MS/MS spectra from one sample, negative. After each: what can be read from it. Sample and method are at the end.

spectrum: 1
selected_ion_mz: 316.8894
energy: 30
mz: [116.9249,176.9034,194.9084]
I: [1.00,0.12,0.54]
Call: Reads as inorganic or metal-containing ion. A better scan would help confirm this. (p = 0.78). tR 7.0 min.

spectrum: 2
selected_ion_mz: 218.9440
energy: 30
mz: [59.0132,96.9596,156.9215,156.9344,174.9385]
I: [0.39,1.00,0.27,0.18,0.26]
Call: Reads as inorganic or metal-containing ion. A better scan would help confirm this. (p = 0.78) The spectrum may be mixed. tR 6.9 min.

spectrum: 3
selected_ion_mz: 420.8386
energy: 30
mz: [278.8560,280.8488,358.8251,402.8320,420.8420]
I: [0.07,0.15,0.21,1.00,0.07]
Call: Reads as inorganic or metal-containing ion. (p = 0.80). tR 6.9 min.

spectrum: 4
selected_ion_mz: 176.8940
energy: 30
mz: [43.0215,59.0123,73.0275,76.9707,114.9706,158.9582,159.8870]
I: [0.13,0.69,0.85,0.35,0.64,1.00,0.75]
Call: Reads as inorganic or metal-containing ion. (p = 0.80). tR 6.9 min.

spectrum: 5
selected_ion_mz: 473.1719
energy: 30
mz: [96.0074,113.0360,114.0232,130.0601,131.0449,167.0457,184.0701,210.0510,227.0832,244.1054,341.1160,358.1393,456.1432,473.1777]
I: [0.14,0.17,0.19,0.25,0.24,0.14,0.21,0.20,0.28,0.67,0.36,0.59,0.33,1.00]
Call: C16H25N8O9-; most likely C16H26N8O9 as [M-H]-. No structure assigned. (p = 0.86). tR 7.0 min.
Peak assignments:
473.1777 C16H25N8O9- precursor
244.1054 C8H14N5O4-
210.0510 C8H8N3O4-
167.0457 C7H7N2O3-
113.0360 C4H5N2O2-
Possible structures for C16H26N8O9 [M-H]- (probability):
NC(=O)CC(N)C(=O)NC(CC(N)=O)C(=O)NC(CC(N)=O)C(=O)NC(CC(N)=O)C(=O)O (in silico), p=0.10
NC(=O)CC(N)C(=O)NCC(=O)NCC(=O)NC(CC(N)=O)C(=O)NC(CC(N)=O)C(=O)O, p=0.07
NCC(=O)NCC(=O)NC(CC(N)=O)C(=O)NC(CC(N)=O)C(=O)NC(CC(N)=O)C(=O)O, p=0.04
none of these, p=0.79

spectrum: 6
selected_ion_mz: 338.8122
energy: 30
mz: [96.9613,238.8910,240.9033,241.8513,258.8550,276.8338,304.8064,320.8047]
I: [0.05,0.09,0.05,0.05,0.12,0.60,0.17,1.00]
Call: Reads as inorganic or metal-containing ion. (p = 0.80). tR 6.9 min.

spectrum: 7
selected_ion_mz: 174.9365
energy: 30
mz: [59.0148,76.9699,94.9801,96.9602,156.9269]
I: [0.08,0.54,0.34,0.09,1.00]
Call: Reads as inorganic or metal-containing ion. (p = 0.80). tR 6.8 min.

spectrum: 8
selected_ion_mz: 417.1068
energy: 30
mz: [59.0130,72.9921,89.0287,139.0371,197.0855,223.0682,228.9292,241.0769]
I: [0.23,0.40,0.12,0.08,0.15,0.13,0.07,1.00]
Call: Losses from the precursor: C6H8O6 to 241.0769. Small ions: 72.9921 C2HO3-, 59.0130 C2H3O2-. tR 7.0 min.

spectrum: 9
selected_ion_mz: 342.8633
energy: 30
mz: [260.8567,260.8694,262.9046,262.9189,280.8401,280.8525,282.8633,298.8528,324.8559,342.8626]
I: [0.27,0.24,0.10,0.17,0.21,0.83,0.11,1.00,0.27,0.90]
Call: Reads as inorganic or metal-containing ion. (p = 0.80). tR 6.9 min.

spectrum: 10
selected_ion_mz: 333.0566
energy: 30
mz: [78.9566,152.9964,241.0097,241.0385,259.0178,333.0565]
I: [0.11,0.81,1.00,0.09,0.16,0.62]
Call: Composition C9H18O11P-; not identified further. A better scan would help confirm this. tR 7.0 min.

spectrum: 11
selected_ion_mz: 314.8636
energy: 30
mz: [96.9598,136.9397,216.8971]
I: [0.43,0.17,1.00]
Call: Reads as inorganic or metal-containing ion. (p = 0.80). tR 6.8 min.

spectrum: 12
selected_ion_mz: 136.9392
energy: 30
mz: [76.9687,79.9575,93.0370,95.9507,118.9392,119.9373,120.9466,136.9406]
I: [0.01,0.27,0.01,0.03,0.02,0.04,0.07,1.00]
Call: Reads as inorganic or metal-containing ion. (p = 0.80). tR 6.8 min.

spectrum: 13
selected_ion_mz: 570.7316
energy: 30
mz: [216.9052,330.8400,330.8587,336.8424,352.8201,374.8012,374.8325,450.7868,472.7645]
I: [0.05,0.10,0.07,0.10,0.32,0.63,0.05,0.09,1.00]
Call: Reads as inorganic or metal-containing ion. (p = 0.80). tR 6.9 min.

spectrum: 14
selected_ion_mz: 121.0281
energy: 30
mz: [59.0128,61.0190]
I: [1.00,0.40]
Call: C7H5O2-; most likely C7H6O2 as [M-H]-. No structure assigned. tR 6.9 min.

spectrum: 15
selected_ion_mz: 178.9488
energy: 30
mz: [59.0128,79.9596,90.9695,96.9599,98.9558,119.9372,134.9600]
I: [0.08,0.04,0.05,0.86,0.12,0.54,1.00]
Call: Reads as inorganic or metal-containing ion. (p = 0.80). tR 6.8 min.

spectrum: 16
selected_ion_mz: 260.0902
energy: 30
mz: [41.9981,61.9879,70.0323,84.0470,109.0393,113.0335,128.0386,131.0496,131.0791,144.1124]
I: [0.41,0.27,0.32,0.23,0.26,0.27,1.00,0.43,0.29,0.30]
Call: Tentative composition C9H14N3O6-. A better scan would help confirm this. The spectrum may be mixed. tR 7.0 min.

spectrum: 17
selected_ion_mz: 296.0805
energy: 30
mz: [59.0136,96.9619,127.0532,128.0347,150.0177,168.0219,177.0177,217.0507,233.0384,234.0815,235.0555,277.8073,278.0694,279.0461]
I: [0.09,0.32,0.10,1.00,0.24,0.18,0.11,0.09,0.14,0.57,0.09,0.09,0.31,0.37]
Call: Losses from the precursor: H2O to 278.0694. Small ions: 128.0347 C5H6NO3-, 59.0136 C2H3O2-. tR 6.9 min.

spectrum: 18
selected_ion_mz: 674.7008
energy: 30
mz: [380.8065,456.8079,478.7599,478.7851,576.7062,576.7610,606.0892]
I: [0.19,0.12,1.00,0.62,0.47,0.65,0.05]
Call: Reads as inorganic or metal-containing ion. A better scan would help confirm this. (p = 0.78). tR 6.9 min.

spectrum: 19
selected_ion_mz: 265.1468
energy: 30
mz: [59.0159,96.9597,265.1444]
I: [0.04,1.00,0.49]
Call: Likely Dodecyl sulfate, CCCCCCCCCCCCOS(=O)(=O)O or a close isomer (C12H26O4S, [M-H]-). (p = 0.72). tR 7.0 min.
Peak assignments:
96.9597 HO4S- (loss of C12H24)
Possible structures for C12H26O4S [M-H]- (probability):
Dodecyl sulfate, CCCCCCCCCCCCOS(=O)(=O)O, p=0.40
none of these, p=0.60

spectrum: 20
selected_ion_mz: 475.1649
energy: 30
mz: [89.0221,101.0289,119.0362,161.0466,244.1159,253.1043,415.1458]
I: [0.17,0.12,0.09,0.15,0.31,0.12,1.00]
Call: Tentative composition C17H31O15-. This ion alone may not settle the call. (p = 0.76). tR 7.0 min.
Peak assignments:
415.1458 C15H27O13- (loss of C2H4O2)

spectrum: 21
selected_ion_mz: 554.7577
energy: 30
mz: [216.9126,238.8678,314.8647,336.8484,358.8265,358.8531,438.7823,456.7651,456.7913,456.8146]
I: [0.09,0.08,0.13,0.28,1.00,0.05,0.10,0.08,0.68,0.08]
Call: Reads as inorganic or metal-containing ion. (p = 0.80). tR 6.9 min.

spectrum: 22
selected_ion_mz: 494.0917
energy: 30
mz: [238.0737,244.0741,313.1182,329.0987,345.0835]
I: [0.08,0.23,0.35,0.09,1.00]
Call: No annotation. tR 6.9 min.

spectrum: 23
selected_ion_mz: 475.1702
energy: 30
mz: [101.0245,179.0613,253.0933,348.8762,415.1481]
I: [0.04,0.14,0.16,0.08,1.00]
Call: Tentative composition C16H25N8O9-. The selected precursor is its M+2 isotope peak. tR 7.0 min.

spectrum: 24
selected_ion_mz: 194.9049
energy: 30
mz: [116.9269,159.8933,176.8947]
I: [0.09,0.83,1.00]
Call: Reads as inorganic or metal-containing ion. (p = 0.80). tR 6.9 min.

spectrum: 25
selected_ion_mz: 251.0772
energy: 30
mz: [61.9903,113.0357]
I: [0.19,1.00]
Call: Tentative composition C10H11N4O4-. A better scan would help confirm this. (p = 0.81). tR 7.0 min.
Peak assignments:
113.0357 C4H5N2O2- (loss of C6H6N2O2)

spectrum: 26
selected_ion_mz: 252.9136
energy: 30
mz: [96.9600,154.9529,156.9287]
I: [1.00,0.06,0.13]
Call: Reads as inorganic or metal-containing ion. (p = 0.80). tR 6.9 min.

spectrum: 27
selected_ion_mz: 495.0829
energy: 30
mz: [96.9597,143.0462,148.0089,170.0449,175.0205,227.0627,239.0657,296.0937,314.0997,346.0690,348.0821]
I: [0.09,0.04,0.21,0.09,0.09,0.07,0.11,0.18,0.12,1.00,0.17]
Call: Tentative composition C16H23N4O10S2-. (p = 0.84). tR 6.9 min.
Peak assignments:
348.0821 C15H14N3O7- (loss of CH9NO3S2)
170.0449 C7H8NO4-
148.0089 C7H4N2S-•
143.0462 C5H7N2O3-
96.9597 HO4S-

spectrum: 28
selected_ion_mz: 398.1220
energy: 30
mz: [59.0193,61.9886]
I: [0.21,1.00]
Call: Tentative composition C21H20NO7-. A better scan would help confirm this. (p = 0.70). tR 7.0 min.

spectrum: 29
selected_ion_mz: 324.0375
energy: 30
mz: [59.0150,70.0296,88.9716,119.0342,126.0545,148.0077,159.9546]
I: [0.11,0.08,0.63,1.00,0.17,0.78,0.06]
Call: Candidate ion formulas, none certain: C10H16NO7P2-, score 0.18. Losses from the precursor: C6H8O6 to 148.0077. Small ions: 70.0296 C3H4NO-. tR 7.0 min.

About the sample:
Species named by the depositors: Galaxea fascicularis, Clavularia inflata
Instrument: ABI Sciex 6600 TripleTOF
Preparation in this study: Frozen holobiont ground, extracted with methanol/acetonitrile/water (2:2:1), dried, reconstituted in acetonitrile/water; HILIC (BEH Amide) LC-MS/MS on TripleTOF 6600, IDA, positive and negative modes.
Sample: material: whole coral holobiont; treatment: control (27 °C); method: HILIC, negative mode; time: 72 h
Data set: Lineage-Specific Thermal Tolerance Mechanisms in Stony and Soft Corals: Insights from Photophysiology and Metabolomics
